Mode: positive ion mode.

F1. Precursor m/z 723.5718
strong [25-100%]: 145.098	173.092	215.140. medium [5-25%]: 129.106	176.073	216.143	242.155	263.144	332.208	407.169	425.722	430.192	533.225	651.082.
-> No formula scored well. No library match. RT = 252 s

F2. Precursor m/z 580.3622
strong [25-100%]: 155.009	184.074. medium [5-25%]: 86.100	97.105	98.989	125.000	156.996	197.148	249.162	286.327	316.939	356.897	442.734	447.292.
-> Tentative composition C28H55NO9P+. Confidence 0.53. RT = 425 s.
Peak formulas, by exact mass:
- 155.009: C3H8O5P+
- 125.000: C2H6O4P+

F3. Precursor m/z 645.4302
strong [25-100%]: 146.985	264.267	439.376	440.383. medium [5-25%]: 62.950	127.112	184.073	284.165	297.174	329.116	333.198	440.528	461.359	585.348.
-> No formula scored well. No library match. RT = 539 s

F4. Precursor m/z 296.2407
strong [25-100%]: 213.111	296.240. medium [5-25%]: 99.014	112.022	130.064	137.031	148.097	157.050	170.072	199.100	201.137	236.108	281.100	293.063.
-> No formula scored well. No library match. RT = 621 s

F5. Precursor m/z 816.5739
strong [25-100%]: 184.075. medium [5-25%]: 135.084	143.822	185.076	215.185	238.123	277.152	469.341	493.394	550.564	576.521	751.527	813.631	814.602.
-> Tentatively the lipid PC 36:3;O2 (C44H82NO10P, [M+H]+). Confidence 0.57. RT = 712 s.
Peak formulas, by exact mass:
- 469.341: C27H50O4P+
- 238.123: C16H16NO+

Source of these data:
Study organism: Homo sapiens
Acquired on: maXis
Preparation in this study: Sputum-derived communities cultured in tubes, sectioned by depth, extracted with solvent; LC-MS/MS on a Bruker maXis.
Material: sputum culture section
Dataset: 3D WinCF Tubes
Tags: cystic fibrosis
